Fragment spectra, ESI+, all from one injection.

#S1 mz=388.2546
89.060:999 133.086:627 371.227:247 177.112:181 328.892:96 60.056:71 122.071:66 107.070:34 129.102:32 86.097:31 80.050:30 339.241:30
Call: [M+NH4]+ of C16H34O9, probably Octaethylene glycol, OCCOCCOCCOCCOCCOCCOCCOCCO. Likely class: Organooxygen compounds. Estimated probability 0.89. It comes off at 149 s.
Fragment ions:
m/z 89.060 C4H9O2+ (piece *CCOCCO)
m/z 177.112 C8H17O4+ (piece *CCOCCOCCOCCO)
m/z 371.227 C16H35O9+ (NH3 lost)
Structure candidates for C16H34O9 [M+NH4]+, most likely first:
Octaethylene glycol, OCCOCCOCCOCCOCCOCCOCCOCCO 0.89
none of these 0.11

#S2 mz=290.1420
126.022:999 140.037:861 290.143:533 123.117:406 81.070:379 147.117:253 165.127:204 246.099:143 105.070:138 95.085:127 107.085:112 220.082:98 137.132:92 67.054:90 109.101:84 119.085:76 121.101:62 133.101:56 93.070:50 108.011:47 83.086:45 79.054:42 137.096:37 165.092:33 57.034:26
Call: Ion C13H24NO4S+, likely [M+H]+ of C13H23NO4S; structure open. Estimated probability 0.82. It comes off at 168 s.
Fragment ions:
m/z 67.054 C5H7+
m/z 79.054 C6H7+
m/z 81.070 C6H9+
m/z 83.086 C6H11+
m/z 93.070 C7H9+
m/z 95.085 C7H11+
m/z 105.070 C8H9+
m/z 107.085 C8H11+
m/z 108.011 C2H6NO2S+
m/z 109.101 C8H13+
m/z 119.085 C9H11+
m/z 126.022 C2H8NO3S+
m/z 137.132 C10H17+
m/z 140.037 C3H10NO3S+
m/z 147.117 C11H15+
m/z 165.127 C11H17O+
m/z 290.143 C13H24NO4S+ (precursor)
Structure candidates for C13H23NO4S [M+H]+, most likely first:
CC(C)=CCCC(C)=CCC(=O)NCCS(=O)(=O)O (in silico) 0.17
none of these 0.83

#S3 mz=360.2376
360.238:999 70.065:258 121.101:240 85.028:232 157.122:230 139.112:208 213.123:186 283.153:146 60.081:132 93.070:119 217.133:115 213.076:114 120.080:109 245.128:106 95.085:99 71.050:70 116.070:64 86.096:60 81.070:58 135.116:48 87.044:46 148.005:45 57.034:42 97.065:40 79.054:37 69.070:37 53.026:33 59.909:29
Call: Ion formula probably C18H34NO6+. Estimated probability 0.59. It comes off at 163 s.
Fragment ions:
m/z 57.034 C3H5O+
m/z 60.081 C3H10N+
m/z 69.070 C5H9+
m/z 70.065 C4H8N+
m/z 71.050 C4H7O+
m/z 79.054 C6H7+
m/z 81.070 C6H9+
m/z 85.028 C4H5O2+
m/z 86.096 C5H12N+
m/z 87.044 C4H7O2+
m/z 93.070 C7H9+
m/z 95.085 C7H11+
m/z 97.065 C6H9O+
m/z 116.070 C5H10NO2+
m/z 120.080 C8H10N+
m/z 139.112 C9H15O+
m/z 157.122 C9H17O2+
m/z 283.153 C15H23O5+ (C3H11NO lost)
m/z 360.238 C18H34NO6+ (precursor)
Structure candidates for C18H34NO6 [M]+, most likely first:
CCOC(=O)CCCCCCCC(=O)OC(CC(=O)O)C[N+](C)(C)C 0.14
none of these 0.86

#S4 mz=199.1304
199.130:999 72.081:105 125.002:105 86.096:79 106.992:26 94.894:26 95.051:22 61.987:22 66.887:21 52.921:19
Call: Not annotated. It comes off at 165 s.

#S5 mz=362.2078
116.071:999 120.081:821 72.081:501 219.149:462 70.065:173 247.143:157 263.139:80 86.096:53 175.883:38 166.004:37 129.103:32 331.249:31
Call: [M+H]+ of C19H27N3O4; a weak lead is Val-Phe-Pro, CC(C)C(N)C(=O)NC(Cc1ccccc1)C(=O)N1CCCC1C(=O)O or something close to it. Likely class: Carboxylic acids and derivatives. Estimated probability 0.51. It comes off at 153 s.
Fragment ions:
m/z 70.065 C4H8N+
m/z 72.081 C4H10N+
m/z 86.096 C5H12N+
m/z 116.071 C5H10NO2+
m/z 120.081 C8H10N+
m/z 219.149 C13H19N2O+
m/z 247.143 C14H19N2O2+
m/z 263.139 C14H19N2O3+ (C5H9NO lost)
Structure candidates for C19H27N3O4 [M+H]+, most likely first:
Val-Phe-Pro, CC(C)C(N)C(=O)NC(Cc1ccccc1)C(=O)N1CCCC1C(=O)O 0.43
none of these 0.57

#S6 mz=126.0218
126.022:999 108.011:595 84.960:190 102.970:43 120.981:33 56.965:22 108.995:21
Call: Tentatively Taurine, NCCS(=O)(=O)O (C2H7NO3S, [M+H]+). Likely class: Organic sulfonic acids and derivatives. Estimated probability 0.67. It comes off at 161 s.
Fragment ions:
m/z 108.011 C2H6NO2S+ (H2O lost)
m/z 126.022 C2H8NO3S+ (precursor)
Structure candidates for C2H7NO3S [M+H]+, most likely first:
Taurine, NCCS(=O)(=O)O 0.67
none of these 0.33

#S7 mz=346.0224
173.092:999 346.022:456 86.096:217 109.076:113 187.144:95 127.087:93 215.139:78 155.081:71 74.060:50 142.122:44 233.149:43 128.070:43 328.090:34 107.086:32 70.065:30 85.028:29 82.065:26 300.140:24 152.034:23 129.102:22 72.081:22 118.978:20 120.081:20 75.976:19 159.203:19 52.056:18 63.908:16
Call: Fragments with one fitting formula: 127.087 C6H11N2O+, 109.076 C6H9N2+, 86.096 C5H12N+, 74.060 C3H8NO+. Commonly read as 86.096 (leucine or isoleucine immonium), though other structures fit. It comes off at 168 s.

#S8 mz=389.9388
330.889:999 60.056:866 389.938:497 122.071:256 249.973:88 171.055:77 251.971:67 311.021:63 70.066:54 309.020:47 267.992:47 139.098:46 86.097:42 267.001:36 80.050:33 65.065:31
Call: Fragments with one fitting formula: 122.071 C6H8N3+, 70.066 C4H8N+. It comes off at 155 s.

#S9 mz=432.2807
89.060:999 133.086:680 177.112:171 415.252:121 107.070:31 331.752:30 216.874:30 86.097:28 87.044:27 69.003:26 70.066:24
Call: [M+NH4]+ of C18H38O10, probably Nonaethylene glycol, OCCOCCOCCOCCOCCOCCOCCOCCOCCO. Likely class: Organooxygen compounds. Estimated probability 0.87. It comes off at 158 s.
Fragment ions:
m/z 89.060 C4H9O2+ (piece *CCOCCO)
m/z 177.112 C8H17O4+ (piece *CCOCCOCCOCCO)
m/z 415.252 C18H39O10+ (NH3 lost)
Structure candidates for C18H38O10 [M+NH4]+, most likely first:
Nonaethylene glycol, OCCOCCOCCOCCOCCOCCOCCOCCOCCO 0.87
none of these 0.13

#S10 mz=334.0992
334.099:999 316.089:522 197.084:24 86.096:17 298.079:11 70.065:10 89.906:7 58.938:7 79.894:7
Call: Losses from the precursor: H2O to 316.089. Tentative formulas, best first: C16H14F2N3O3+, score 0.12. It comes off at 164 s.

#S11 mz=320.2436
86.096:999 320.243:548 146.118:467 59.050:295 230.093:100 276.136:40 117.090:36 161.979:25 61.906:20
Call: Fragments with one fitting formula: 146.118 C7H16NO2+, 86.096 C5H12N+, 59.050 C3H7O+. Commonly read as 86.096 (leucine or isoleucine immonium), though other structures fit. Tentative formulas, best first: C16H34NO5+, score 0.53. It comes off at 152 s.

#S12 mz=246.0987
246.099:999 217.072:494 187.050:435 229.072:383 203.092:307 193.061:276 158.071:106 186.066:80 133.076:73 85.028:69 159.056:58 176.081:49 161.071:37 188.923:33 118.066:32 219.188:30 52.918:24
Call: Tentatively N=C1NC(=O)C(=C2CCNC(=O)c3[nH]ccc32)N1 (C11H11N5O2, [M+H]+). Estimated probability 0.59. It comes off at 166 s.
Fragment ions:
m/z 85.028 C4H5O2+
m/z 118.066 C8H8N+
m/z 133.076 C8H9N2+
m/z 158.071 C9H8N3+ (C2H4N2O2 lost)
m/z 159.056 C9H7N2O+ (C2H5N3O lost)
m/z 161.071 C9H9N2O+ (C2H3N3O lost)
m/z 176.081 C9H10N3O+ (C2H2N2O lost)
m/z 186.066 C10H8N3O+ (CH4N2O lost)
m/z 187.050 C10H7N2O2+ (CH5N3 lost)
m/z 203.092 C10H11N4O+ (HNCO lost)
m/z 217.072 C10H9N4O2+ (CH3N lost)
m/z 229.072 C11H9N4O2+ (NH3 lost)
m/z 246.099 C11H12N5O2+ (precursor)
Structure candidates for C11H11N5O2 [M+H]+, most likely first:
N=C1NC(=O)C(=C2CCNC(=O)c3[nH]ccc32)N1 0.59
NC1=NC(=C2CNC(=O)c3[nH]ccc3C2)C(=O)N1 0.06
none of these 0.35

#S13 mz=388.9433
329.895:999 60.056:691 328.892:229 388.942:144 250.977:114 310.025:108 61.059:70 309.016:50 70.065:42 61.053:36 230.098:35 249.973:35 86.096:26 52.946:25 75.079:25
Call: Composition C11H12Br2N5O+; not identified further. The selected precursor is its M+1 isotope peak. It comes off at 161 s.

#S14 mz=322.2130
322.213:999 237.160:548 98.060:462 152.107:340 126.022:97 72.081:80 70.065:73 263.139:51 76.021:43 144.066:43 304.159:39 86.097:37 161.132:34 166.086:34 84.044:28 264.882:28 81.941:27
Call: Ion C17H28N3O3+, likely [M+H]+ of C17H27N3O3; structure open. Estimated probability 0.70. It comes off at 152 s.
Fragment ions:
m/z 70.065 C4H8N+
m/z 72.081 C4H10N+
m/z 84.044 C4H6NO+
m/z 86.097 C5H12N+
m/z 98.060 C5H8NO+
m/z 144.066 C6H10NO3+
m/z 152.107 C9H14NO+
m/z 161.132 C12H17+
m/z 166.086 C9H12NO2+
m/z 237.160 C13H21N2O2+ (C4H7NO lost)
m/z 263.139 C14H19N2O3+ (C3H9N lost)
m/z 322.213 C17H28N3O3+ (precursor)

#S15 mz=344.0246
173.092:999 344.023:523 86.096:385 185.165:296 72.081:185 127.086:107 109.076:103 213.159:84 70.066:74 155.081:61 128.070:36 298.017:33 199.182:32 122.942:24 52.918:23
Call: Tentatively manzacidin A, CC1(COC(=O)c2cc(Br)c[nH]2)CC(C(=O)O)N=CN1 (C12H14BrN3O4, [M+H]+). A better scan would help confirm this. Estimated probability 0.58. It comes off at 169 s.
Fragment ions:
m/z 70.066 C4H8N+
m/z 72.081 C4H10N+
m/z 86.096 C5H12N+
m/z 109.076 C6H9N2+
m/z 127.086 C6H11N2O+
m/z 155.081 C7H11N2O2+
m/z 173.092 C7H13N2O3+
m/z 344.023 C12H15BrN3O4+ (precursor)
Structure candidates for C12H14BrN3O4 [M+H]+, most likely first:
manzacidin A, CC1(COC(=O)c2cc(Br)c[nH]2)CC(C(=O)O)N=CN1 0.58
CC1(COC(=O)c2ccc(Br)[nH]2)CC(C(=O)O)N=CN1 0.03
none of these 0.39

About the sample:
Source given for the study: environmental samples
Instrument: Q Exactive
Preparation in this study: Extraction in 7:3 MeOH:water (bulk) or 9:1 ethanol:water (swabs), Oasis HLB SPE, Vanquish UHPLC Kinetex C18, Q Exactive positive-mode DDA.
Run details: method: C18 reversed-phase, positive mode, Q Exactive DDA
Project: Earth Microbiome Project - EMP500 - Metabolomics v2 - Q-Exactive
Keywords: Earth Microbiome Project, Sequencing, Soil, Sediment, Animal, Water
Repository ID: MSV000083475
